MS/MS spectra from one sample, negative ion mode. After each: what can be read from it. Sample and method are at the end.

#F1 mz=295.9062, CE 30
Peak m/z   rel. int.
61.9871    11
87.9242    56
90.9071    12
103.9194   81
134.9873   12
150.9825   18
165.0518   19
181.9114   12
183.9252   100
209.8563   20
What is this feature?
Reads as inorganic or metal-containing ion. (p = 0.80). Retention time: 960 s.

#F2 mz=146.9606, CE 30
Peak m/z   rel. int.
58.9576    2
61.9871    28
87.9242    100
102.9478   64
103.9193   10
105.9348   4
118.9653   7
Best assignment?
Reads as inorganic or metal-containing ion. (p = 0.80) The spectrum may be mixed. Retention time: 1033 s.

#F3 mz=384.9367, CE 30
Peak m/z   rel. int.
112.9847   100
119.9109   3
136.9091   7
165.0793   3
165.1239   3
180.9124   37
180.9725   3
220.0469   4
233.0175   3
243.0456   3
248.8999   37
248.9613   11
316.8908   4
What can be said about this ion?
Reads as inorganic or metal-containing ion. (p = 0.80). Retention time: 932 s.

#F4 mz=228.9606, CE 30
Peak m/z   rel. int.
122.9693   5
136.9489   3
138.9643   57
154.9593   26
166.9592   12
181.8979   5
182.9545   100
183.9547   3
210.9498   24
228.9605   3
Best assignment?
Reads as inorganic or metal-containing ion. (p = 0.80). Retention time: 987 s.

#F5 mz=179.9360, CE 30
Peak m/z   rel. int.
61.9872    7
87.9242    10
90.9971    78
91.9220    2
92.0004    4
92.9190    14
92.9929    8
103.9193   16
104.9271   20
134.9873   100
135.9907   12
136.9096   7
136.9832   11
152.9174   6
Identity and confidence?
Reads as inorganic or metal-containing ion. (p = 0.80). Retention time: 1037 s.

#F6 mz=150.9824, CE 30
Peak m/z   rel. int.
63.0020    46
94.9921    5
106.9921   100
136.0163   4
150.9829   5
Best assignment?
Ion formula probably C2H3N2O4S-. (p = 0.64). Retention time: 1068 s.

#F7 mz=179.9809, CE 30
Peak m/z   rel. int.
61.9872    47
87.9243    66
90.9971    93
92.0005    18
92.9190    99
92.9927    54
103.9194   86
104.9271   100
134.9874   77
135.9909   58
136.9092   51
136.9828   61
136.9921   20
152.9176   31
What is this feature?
Reads as inorganic or metal-containing ion. (p = 0.80) The spectrum may be mixed. Retention time: 1051 s.

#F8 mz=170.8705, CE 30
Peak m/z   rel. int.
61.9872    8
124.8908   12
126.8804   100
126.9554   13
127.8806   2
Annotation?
Reads as inorganic or metal-containing ion. (p = 0.80) The spectrum may be mixed. Retention time: 945 s.

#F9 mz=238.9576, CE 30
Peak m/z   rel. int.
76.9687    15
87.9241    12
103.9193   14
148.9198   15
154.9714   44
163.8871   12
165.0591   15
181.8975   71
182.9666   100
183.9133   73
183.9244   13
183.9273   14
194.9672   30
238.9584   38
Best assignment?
Reads as inorganic or metal-containing ion. (p = 0.80). Retention time: 951 s.

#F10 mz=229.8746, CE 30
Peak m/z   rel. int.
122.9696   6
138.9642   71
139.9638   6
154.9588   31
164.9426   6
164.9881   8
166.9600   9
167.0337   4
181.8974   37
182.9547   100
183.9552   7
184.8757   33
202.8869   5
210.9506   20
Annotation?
Reads as inorganic or metal-containing ion. (p = 0.80). Retention time: 1041 s.

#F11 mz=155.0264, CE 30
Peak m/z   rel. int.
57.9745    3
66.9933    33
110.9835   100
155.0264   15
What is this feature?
Reads as inorganic or metal-containing ion. (p = 0.80) The spectrum may be mixed. Retention time: 937 s.

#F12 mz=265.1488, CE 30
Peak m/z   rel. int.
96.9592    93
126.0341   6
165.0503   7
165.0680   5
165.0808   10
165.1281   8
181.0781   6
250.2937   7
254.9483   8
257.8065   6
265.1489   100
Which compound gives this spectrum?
Ion formula probably C12H25O4S-. This scan alone may not settle the call. Retention time: 928 s.

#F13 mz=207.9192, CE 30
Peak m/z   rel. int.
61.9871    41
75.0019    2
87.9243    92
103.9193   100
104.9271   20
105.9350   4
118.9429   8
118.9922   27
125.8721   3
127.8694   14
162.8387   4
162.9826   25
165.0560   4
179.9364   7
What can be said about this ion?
Reads as inorganic or metal-containing ion. (p = 0.80) The spectrum may be mixed. Retention time: 958 s.

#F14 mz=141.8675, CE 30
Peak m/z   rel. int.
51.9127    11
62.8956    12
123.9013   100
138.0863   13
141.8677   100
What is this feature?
Reads as inorganic or metal-containing ion. (p = 0.65). Retention time: 1067 s.

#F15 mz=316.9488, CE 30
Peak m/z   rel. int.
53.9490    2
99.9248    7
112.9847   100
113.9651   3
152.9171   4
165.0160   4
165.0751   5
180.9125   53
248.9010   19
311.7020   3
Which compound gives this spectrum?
Reads as inorganic or metal-containing ion. (p = 0.80). Retention time: 932 s.

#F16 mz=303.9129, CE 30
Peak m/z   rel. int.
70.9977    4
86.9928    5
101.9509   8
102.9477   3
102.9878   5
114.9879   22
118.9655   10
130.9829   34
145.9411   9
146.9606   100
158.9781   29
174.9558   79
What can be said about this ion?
Reads as inorganic or metal-containing ion. (p = 0.80). Retention time: 933 s.

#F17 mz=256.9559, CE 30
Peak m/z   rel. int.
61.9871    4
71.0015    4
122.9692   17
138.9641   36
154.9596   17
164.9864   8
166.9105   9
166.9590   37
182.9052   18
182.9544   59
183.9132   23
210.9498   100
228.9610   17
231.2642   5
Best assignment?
Reads as inorganic or metal-containing ion. (p = 0.80). Retention time: 1080 s.

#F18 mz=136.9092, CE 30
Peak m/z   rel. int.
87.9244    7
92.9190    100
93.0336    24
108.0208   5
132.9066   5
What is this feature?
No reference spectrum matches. No confident formula. Mass differences fit CO2 to 92.9190. Retention time: 1008 s.

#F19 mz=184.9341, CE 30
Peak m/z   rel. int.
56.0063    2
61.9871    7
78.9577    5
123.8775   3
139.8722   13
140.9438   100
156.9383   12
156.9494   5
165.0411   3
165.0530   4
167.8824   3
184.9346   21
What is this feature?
Reads as inorganic or metal-containing ion. (p = 0.80). Retention time: 968 s.

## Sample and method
Species: Homo sapiens
Instrument: Thermo Q Exactive Orbitrap
Run details: time: 24 h; method: negative mode, reversed phase; strain: T24 bladder cancer cell line; material: cultured cells; treatment: Hypoxia plus glucose restriction; chromatography: Reversed phase; Acquity UPLC HSS T3 (150 x 2.1mm,1.8um)
Study: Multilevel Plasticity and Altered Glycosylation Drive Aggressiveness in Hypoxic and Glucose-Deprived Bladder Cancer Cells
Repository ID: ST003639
